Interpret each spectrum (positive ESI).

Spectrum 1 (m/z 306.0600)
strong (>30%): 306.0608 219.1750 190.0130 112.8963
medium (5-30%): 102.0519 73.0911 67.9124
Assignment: Composition C10H13KN5O4+; not identified further. Another ion of the same compound would help confirm this. Some main peaks are unassigned, so the spectrum may be mixed. RT = 4.1 min CE 35.

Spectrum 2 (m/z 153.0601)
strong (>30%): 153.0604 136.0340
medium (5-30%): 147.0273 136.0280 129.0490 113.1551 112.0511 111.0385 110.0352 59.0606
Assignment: Composition C5H6N5O+; not identified further. The selected precursor is its M+1 isotope peak. RT = 4.1 min CE 35.

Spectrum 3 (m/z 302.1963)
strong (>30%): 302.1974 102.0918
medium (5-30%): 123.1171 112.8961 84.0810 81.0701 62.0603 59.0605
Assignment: Tentatively CC1(C)CC(OC(=O)CCC(=O)O)CC(C)(C)N1CCO (C15H27NO5, [M+H]+). RT = 4.1 min CE 35.
Structure candidates for C15H27NO5 [M+H]+, most likely first: CC1(C)CC(OC(=O)CCC(=O)O)CC(C)(C)N1CCO 63%; CC1(C)CC(O)CC(C)(C)N1CCOC(=O)CCC(=O)O 5%; CCON1C(C)(C)CC(OC(=O)CCC(=O)O)CC1(C)C 4%; CC(O)N1C(C)(C)CC(OC(=O)CCC(=O)O)CC1(C)C 3%; other 25%
Assigned peaks: 62.0603 = C2H8NO+; 81.0701 = C6H9+; 84.0810 = C5H10N+; 102.0918 = C5H12NO+; 123.1171 = C9H15+; 302.1974 = precursor

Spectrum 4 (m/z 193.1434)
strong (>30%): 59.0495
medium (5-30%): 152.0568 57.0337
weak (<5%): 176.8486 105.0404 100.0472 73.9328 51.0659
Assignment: Composition C9H21O4+; not identified further. This scan alone may not settle the call. RT = 4.1 min CE 35.
Structure candidates for C9H20O4 [M+H]+, most likely first: 2-[2-(2-hydroxypropoxy)propoxy]propan-1-ol, CC(O)COC(C)COC(C)CO 29%; CC(CO)OCCCOCCCO (in silico) 4%; other 67%
Assigned peaks: 57.0337 = C3H5O+; 59.0495 = C3H7O+

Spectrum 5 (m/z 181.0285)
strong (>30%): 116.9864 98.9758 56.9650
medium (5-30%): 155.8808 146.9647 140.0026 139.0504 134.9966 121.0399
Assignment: Reads as inorganic or metal-containing ion. RT = 4.1 min CE 35.

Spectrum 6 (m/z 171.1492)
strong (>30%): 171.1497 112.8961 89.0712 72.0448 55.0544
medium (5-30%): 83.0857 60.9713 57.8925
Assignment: Tentatively 3-Cyclohexyl-1,1-dimethylurea, CN(C)C(=O)NC1CCCCC1 (C9H18N2O, [M+H]+). RT = 4.1 min CE 35.
Structure candidates for C9H18N2O [M+H]+, most likely first: 3-Cyclohexyl-1,1-dimethylurea, CN(C)C(=O)NC1CCCCC1 59%; N,N,4,4,6-pentamethyl-5,6-dihydro-1,3-oxazin-2-amine, CC1CC(C)(C)N=C(N(C)C)O1 5%; other 36%
Assigned peaks: 55.0544 = C4H7+; 72.0448 = C3H6NO+ loss of C6H13N; 83.0857 = C6H11+ loss of C3H8N2O; 89.0712 = C3H9N2O+ loss of C6H10; 171.1497 = precursor

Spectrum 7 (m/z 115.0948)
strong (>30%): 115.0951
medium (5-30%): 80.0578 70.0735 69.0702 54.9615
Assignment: Composition C6H12NO+; not identified further. The selected precursor is its M+1 isotope peak. The spectrum may be mixed. RT = 4.1 min CE 35.

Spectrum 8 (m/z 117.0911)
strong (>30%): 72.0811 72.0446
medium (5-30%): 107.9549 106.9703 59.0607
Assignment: Best ion formula, uncertain: C6H13O2+. Possibly formed in the source. Some main peaks are unassigned, so the spectrum may be mixed. RT = 4.1 min CE 35.

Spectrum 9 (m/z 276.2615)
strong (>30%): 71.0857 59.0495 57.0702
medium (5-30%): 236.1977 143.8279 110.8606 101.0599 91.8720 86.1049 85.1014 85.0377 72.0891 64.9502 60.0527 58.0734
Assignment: C16H35O3+; most likely C16H34O3 as [M+H]+. No structure assigned. The selected precursor is its M+1 isotope peak. RT = 4.1 min CE 35.

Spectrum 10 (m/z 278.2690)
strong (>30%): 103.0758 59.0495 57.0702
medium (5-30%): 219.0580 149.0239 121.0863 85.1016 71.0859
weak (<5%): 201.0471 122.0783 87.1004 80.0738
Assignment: Tentatively 1-[2-(2-methoxyethoxy)ethoxy]decane, CCCCCCCCCCOCCOCCOC or a related isomer (C15H32O3, [M+NH4]+). Class: Organooxygen compounds. RT = 4.1 min CE 35.
Structure candidates for C15H32O3 [M+NH4]+, most likely first: 1-[2-(2-methoxyethoxy)ethoxy]decane, CCCCCCCCCCOCCOCCOC 52%; 2-(1-decoxypropan-2-yloxy)ethanol, CCCCCCCCCCOCC(C)OCCO 4%; other 44%
Assigned peaks: 57.0702 = C4H9+; 59.0495 = C3H7O+; 71.0859 = C5H11+; 85.1016 = C6H13+; 103.0758 = C5H11O2+; 121.0863 = C5H13O3+

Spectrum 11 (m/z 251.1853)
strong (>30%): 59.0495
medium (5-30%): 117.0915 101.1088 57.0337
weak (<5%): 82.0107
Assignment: Tentatively Tetrapropylene glycol, CC(O)COC(C)COC(C)COC(C)CO or a related isomer (C12H26O5, [M+H]+). Class: Organooxygen compounds. RT = 4.1 min CE 35.
Structure candidates for C12H26O5 [M+H]+, most likely first: Tetrapropylene glycol, CC(O)COC(C)COC(C)COC(C)CO 38%; CC(O)COCC(C)OC(C)COCC(C)O 7%; 1-[2-[2-(2-hydroxypropoxy)propoxy]propoxy]propan-2-ol, CC(O)COCC(C)OCC(C)OCC(C)O 6%; 3-[3-[3-(3-hydroxypropoxy)propoxy]propoxy]propan-1-ol, OCCCOCCCOCCCOCCCO 4%; other 45%
Assigned peaks: 57.0337 = C3H5O+; 59.0495 = C3H7O+; 117.0915 = C6H13O2+

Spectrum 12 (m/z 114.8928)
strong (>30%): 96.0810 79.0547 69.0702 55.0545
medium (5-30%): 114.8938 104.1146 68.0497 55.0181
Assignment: Formula: undetermined. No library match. The spectrum may be mixed. RT = 4.1 min CE 35.

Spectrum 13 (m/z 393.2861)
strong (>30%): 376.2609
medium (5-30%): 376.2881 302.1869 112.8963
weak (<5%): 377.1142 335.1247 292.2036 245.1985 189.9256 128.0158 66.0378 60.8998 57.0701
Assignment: Tentatively CC(C)(C)C(=O)Nc1cc(NC(=O)C(C)(C)C)cc(NC(=O)C(C)(C)C)c1 (C21H33N3O3, [M+NH4]+). This scan alone may not settle the call. RT = 4.1 min CE 35.
Structure candidates for C21H33N3O3 [M+NH4]+, most likely first: CC(C)(C)C(=O)Nc1cc(NC(=O)C(C)(C)C)cc(NC(=O)C(C)(C)C)c1 55%; other 45%
Assigned peaks: 57.0701 = C4H9+; 376.2609 = C21H34N3O3+ loss of NH3

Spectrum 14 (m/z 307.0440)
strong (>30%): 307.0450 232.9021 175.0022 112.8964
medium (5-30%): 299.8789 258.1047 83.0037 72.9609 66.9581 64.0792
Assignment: Composition C10H12KN4O5+; not identified further. Another ion of the same compound would help confirm this. RT = 4.1 min CE 35.

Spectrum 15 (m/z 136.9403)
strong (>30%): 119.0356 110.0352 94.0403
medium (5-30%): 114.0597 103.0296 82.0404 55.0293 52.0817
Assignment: Formula: undetermined. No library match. The spectrum may be mixed. RT = 4.1 min CE 35.

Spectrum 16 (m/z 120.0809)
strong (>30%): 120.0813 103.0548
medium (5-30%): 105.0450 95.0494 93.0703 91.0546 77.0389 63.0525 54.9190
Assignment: Precursor loses NH3 to 103.0548, HCN to 93.0703. Formula: undetermined. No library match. RT = 4.2 min CE 35.

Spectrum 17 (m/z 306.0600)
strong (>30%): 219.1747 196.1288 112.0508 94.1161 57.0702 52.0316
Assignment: Composition C10H13KN5O4+; not identified further. Another ion of the same compound would help confirm this. Some main peaks are unassigned, so the spectrum may be mixed. RT = 4.2 min CE 35.

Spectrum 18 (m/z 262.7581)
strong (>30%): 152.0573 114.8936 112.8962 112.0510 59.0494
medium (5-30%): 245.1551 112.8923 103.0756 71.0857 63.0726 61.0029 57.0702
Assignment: Formula: undetermined. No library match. The spectrum may be mixed. RT = 4.2 min CE 35.

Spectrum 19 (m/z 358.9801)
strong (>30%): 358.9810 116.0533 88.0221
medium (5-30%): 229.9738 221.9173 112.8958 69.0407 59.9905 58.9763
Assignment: Likely aluminium adduct ion: AlC15H8O7S+. RT = 4.2 min CE 35.

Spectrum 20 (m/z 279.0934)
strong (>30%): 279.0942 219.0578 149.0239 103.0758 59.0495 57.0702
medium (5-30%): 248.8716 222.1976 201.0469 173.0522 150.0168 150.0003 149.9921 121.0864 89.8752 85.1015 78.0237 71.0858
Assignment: Best ion formula, uncertain: C18H16OP+. The spectrum may be mixed. RT = 4.2 min CE 35.

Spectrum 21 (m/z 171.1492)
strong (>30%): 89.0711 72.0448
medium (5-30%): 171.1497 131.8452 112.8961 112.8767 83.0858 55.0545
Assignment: Tentatively 3-Cyclohexyl-1,1-dimethylurea, CN(C)C(=O)NC1CCCCC1 (C9H18N2O, [M+H]+). RT = 4.2 min CE 35.
Structure candidates for C9H18N2O [M+H]+, most likely first: 3-Cyclohexyl-1,1-dimethylurea, CN(C)C(=O)NC1CCCCC1 59%; N,N,4,4,6-pentamethyl-5,6-dihydro-1,3-oxazin-2-amine, CC1CC(C)(C)N=C(N(C)C)O1 5%; other 36%
Assigned peaks: 55.0545 = C4H7+; 72.0448 = C3H6NO+ loss of C6H13N; 83.0858 = C6H11+ loss of C3H8N2O; 89.0711 = C3H9N2O+ loss of C6H10; 171.1497 = precursor

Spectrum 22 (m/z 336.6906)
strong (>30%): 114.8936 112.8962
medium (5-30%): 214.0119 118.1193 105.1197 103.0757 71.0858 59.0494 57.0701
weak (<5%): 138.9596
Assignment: Reads as inorganic or metal-containing ion. RT = 4.2 min CE 35.

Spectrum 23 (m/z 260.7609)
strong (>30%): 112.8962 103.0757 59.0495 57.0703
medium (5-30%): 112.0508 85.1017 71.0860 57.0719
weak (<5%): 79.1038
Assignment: Formula: undetermined. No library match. The spectrum may be mixed. RT = 4.2 min CE 35.

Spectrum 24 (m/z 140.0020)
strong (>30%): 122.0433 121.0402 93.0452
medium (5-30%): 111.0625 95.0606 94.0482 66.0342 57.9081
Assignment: Formula: undetermined. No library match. The spectrum may be mixed. RT = 4.2 min CE 35.

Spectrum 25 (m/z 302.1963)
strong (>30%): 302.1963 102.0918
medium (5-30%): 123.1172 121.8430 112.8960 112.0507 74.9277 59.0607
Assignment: Best ion formula, uncertain: C15H28NO5+. This scan alone may not settle the call. RT = 4.2 min CE 35.
Structure candidates for C15H27NO5 [M+H]+, most likely first: CC1(C)CC(OC(=O)CCC(=O)O)CC(C)(C)N1CCO 14%; other 86%
Assigned peaks: 102.0918 = C5H12NO+; 123.1172 = C9H15+; 302.1963 = precursor

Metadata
Organism: Vibrio cholerae
MS platform: Thermo Fusion Orbitrap
Sample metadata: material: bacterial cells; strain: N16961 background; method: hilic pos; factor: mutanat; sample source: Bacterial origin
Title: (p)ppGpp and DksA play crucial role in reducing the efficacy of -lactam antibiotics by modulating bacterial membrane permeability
